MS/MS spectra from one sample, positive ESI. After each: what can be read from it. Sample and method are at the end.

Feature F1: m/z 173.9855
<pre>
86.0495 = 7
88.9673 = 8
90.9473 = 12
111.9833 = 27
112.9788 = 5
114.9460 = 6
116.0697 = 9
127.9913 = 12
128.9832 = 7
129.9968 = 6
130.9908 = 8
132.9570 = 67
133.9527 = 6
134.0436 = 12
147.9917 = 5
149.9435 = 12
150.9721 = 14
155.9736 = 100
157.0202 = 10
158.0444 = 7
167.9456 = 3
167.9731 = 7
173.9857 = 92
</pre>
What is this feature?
Likely inorganic or metal-containing ion. RT = 29 s

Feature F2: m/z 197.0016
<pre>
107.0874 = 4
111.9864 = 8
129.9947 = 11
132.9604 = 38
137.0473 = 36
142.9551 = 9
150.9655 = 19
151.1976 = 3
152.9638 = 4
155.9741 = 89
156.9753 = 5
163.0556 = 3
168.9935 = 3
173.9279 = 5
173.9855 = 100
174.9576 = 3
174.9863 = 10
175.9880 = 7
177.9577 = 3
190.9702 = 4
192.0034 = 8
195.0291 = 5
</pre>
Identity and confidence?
Likely inorganic or metal-containing ion. RT = 30 s

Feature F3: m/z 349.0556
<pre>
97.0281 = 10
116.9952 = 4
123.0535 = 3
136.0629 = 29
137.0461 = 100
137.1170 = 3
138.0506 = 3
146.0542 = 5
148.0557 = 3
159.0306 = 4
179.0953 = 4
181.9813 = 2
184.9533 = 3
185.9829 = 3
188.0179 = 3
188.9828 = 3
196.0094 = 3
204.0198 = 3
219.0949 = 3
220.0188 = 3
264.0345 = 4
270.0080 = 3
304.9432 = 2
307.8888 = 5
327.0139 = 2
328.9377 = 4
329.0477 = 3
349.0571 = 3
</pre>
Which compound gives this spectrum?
Tentatively Inosine-5'-monophosphate, O=c1nc[nH]c2c1ncn2C1OC(COP(=O)(O)O)C(O)C1O (C10H13N4O8P, [M+H]+). Likely class: Purine nucleotides. RT = 30 s.
Peak formulas, by exact mass: 349.0571 C10H14N4O8P+ precursor; 97.0281 C5H5O2+
Structure candidates for C10H13N4O8P [M+H]+, most likely first: Inosine-5'-monophosphate, O=c1nc[nH]c2c1ncn2C1OC(COP(=O)(O)O)C(O)C1O (0.65); not listed (0.35)

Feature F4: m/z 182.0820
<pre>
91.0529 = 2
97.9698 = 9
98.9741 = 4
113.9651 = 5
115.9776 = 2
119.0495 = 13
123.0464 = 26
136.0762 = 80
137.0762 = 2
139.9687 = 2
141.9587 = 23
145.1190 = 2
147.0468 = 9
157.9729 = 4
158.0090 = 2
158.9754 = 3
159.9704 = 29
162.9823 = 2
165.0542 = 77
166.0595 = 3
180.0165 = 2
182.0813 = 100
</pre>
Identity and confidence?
Likely Tyrosine, NC(Cc1ccc(O)cc1)C(=O)O (C9H11NO3, [M+H]+). Likely class: Carboxylic acids and derivatives. This scan alone may not settle the call. RT = 30 s.
Peak formulas, by exact mass: 182.0813 C9H12NO3+ precursor; 165.0542 C9H9O3+ (loss of NH3); 136.0762 C8H10NO+ tyrosine immonium; 119.0495 C8H7O+ (loss of CH5NO2)
Structure candidates for C9H11NO3 [M+H]+, most likely first: Tyrosine, NC(Cc1ccc(O)cc1)C(=O)O (0.72); not listed (0.28)

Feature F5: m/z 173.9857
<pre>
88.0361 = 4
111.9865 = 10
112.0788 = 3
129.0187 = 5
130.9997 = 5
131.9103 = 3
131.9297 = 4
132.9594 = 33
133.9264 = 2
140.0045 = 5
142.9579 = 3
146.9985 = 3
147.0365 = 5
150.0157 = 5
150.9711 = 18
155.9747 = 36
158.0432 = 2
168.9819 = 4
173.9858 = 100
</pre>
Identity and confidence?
Likely inorganic or metal-containing ion. RT = 31 s

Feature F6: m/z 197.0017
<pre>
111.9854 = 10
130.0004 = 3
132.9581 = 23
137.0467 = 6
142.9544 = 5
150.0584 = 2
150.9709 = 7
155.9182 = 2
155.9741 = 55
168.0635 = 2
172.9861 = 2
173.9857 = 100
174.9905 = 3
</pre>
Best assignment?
Likely inorganic or metal-containing ion. RT = 31 s

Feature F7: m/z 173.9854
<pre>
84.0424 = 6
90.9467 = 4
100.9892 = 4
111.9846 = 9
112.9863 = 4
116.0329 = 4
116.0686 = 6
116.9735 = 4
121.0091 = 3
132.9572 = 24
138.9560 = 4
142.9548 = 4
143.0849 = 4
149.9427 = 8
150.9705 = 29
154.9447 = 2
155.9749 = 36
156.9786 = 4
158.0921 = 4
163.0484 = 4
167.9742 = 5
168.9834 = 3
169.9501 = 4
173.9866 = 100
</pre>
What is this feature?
Likely inorganic or metal-containing ion. RT = 32 s

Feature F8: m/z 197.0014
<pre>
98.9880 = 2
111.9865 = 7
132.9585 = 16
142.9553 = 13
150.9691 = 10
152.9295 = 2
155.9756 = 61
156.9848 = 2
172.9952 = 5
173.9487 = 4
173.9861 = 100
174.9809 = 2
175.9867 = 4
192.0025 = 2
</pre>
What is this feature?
Likely inorganic or metal-containing ion. RT = 32 s

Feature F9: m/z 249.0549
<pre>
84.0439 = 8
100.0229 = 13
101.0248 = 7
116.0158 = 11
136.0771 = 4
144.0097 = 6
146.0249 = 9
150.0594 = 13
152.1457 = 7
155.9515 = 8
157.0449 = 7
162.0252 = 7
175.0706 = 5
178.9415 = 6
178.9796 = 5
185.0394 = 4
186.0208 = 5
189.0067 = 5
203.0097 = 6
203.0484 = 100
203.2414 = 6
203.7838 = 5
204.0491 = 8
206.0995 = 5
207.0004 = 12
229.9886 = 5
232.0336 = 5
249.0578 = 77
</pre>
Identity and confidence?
Mass differences fit CH2O2 to 203.0484. RT = 32 s

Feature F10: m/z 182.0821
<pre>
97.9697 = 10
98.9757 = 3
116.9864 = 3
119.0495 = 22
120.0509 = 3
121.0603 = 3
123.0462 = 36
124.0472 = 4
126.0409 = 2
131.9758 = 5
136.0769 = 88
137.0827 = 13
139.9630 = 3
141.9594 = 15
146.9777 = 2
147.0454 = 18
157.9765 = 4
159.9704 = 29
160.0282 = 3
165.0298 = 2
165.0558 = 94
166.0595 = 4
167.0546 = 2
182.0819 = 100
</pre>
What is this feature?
Best ion formula, uncertain: C9H12NO3+. This scan alone may not settle the call. RT = 34 s

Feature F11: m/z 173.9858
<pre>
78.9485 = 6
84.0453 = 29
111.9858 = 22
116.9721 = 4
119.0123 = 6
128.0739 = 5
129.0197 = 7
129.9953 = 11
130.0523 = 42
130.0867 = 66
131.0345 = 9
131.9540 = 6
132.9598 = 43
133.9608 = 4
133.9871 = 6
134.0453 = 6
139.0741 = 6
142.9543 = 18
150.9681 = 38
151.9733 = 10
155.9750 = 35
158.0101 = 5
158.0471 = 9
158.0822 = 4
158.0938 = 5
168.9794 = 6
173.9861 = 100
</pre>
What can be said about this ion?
Best ion formula, uncertain: C5H4NO4S+. RT = 34 s

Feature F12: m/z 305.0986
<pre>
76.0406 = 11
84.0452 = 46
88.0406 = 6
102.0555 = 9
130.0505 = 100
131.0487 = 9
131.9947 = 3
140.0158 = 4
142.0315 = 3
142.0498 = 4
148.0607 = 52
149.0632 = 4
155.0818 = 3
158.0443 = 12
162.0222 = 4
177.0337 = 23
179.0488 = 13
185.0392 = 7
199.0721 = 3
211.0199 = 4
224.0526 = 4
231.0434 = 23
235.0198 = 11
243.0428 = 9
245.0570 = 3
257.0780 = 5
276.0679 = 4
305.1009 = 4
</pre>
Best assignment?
Ion C11H17N2O8+, likely [M+H]+ of C11H16N2O8; structure open. RT = 35 s.
Peak formulas, by exact mass: 235.0198 C6H7N2O8+ (loss of C5H10); 211.0199 C4H7N2O8+ (loss of C7H10); 185.0392 C3H9N2O7+; 158.0443 C6H8NO4+; 148.0607 C5H10NO4+; 131.0487 C9H7O+; 130.0505 C5H8NO3+; 102.0555 C4H8NO2+; 84.0452 C4H6NO+
Structure candidates for C11H16N2O8 [M+H]+, most likely first: spaglumic acid, CC(=O)NC(CC(=O)O)C(=O)NC(CCC(=O)O)C(=O)O (0.13); CC(=O)NC(CC(=O)NC(CCC(=O)O)C(=O)O)C(=O)O (0.08); not listed (0.79)

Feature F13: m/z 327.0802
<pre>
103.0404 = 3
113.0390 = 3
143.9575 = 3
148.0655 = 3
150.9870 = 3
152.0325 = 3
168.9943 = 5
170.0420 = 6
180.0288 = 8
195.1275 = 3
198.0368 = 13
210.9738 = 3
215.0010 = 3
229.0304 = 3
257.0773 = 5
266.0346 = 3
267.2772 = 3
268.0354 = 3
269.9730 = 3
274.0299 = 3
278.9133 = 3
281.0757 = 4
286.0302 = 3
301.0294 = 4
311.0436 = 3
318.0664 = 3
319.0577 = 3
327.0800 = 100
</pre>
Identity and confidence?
Ion formula C11H16N2NaO8+; adduct and structure open. Another ion of the same compound would help confirm this. RT = 35 s

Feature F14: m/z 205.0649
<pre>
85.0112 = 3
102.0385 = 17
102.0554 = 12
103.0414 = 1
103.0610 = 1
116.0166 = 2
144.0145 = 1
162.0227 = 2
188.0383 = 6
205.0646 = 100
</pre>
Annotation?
Ion C7H13N2O3S+, likely [M+H]+ of C7H12N2O3S; structure open. Likely class: Carboxylic acids and derivatives. RT = 37 s.
Peak formulas, by exact mass: 205.0646 C7H13N2O3S+ precursor; 188.0383 C7H10NO3S+ (loss of NH3); 116.0166 C4H6NOS+ (loss of C3H7NO2); 102.0554 C4H8NO2+; 85.0112 C4H5S+
Structure candidates for C7H12N2O3S [M+H]+, most likely first: 2-[(2-methyl-1,3-thiazolidine-4-carbonyl)amino]acetic acid, CC1NC(C(=O)NCC(=O)O)CS1 (0.24); C=CSCC(N)C(=O)NCC(=O)O (in silico) (0.04); not listed (0.72)

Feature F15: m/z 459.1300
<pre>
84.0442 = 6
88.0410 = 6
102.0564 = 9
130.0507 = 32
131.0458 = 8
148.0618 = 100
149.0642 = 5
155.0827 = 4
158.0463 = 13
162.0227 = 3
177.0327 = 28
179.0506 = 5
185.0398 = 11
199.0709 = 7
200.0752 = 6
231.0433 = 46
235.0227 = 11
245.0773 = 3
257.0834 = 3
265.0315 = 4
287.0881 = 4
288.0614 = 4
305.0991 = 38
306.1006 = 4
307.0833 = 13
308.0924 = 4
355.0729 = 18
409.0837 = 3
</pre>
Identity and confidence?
Likely metal adduct ion. RT = 37 s

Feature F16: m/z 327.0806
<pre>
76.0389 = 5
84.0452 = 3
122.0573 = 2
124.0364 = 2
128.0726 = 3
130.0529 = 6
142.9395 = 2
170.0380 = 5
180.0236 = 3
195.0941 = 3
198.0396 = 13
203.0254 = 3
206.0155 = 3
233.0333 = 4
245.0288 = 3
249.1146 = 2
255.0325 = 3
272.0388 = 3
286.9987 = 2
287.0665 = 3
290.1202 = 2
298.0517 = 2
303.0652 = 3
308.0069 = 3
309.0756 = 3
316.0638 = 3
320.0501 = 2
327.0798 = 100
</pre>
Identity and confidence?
Ion C11H16N2NaO8+, likely [M+Na]+ of C11H16N2O8; structure open. Another ion of the same compound would help confirm this. RT = 37 s.
Peak formulas, by exact mass: 327.0798 C11H16N2NaO8+ precursor; 298.0517 C10H13NNaO8+ (loss of CH3N); 255.0325 C8H10NNaO7+•; 245.0288 C9H9O8+ (loss of C2H7N2Na); 206.0155 C5H6N2O7+•; 203.0254 C4H8N2NaO6+; 198.0396 C8H8NO5+; 130.0529 C8H6N2+•; 124.0364 C4H7NNaO2+; 122.0573 C5H9NNaO+; 84.0452 C4H6NO+; 76.0389 C2H6NO2+

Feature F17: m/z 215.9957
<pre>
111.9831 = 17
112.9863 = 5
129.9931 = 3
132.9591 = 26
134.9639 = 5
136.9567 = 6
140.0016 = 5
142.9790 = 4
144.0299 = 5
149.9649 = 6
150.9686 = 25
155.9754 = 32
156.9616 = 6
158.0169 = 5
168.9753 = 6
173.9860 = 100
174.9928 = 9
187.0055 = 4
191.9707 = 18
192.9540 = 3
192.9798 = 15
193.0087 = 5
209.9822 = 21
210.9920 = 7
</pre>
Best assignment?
Likely inorganic or metal-containing ion. RT = 38 s

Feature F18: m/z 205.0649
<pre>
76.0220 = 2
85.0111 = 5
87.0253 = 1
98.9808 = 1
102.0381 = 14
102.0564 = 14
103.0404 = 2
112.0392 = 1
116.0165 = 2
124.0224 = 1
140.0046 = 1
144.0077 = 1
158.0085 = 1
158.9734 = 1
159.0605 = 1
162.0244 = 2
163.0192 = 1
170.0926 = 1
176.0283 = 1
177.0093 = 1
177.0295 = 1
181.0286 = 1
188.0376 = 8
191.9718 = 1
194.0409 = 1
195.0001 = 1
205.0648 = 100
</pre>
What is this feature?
Ion formula C7H13N2O3S+; adduct and structure open. This scan alone may not settle the call. RT = 39 s

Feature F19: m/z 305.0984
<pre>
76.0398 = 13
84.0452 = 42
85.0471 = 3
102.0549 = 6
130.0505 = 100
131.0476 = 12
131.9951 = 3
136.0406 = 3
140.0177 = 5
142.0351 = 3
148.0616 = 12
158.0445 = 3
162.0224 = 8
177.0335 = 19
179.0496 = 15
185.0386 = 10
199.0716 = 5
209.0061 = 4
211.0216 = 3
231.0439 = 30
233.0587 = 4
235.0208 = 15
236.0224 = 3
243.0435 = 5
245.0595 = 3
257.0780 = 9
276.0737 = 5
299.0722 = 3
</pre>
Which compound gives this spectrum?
Ion C11H17N2O8+, likely [M+H]+ of C11H16N2O8; structure open. RT = 39 s.
Peak formulas, by exact mass: 199.0716 C8H11N2O4+; 185.0386 C3H9N2O7+; 148.0616 C8H8N2O+•; 140.0177 C2H6NO6+; 131.0476 C9H7O+; 130.0505 C5H8NO3+; 102.0549 C4H8NO2+; 84.0452 C4H6NO+; 76.0398 C2H6NO2+
Structure candidates for C11H16N2O8 [M+H]+, most likely first: spaglumic acid, CC(=O)NC(CC(=O)O)C(=O)NC(CCC(=O)O)C(=O)O (0.13); CC(=O)NC(CC(=O)NC(CCC(=O)O)C(=O)O)C(=O)O (0.08); not listed (0.79)

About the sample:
Source: Mus musculus
MS platform: Bruker impact HD (Q-TOF)
Study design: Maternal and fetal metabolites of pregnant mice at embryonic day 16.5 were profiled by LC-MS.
This injection: time: embryonic day 16.5
Study: Maternal and fetal metabolites GF/SPF E16.5 (mouse)
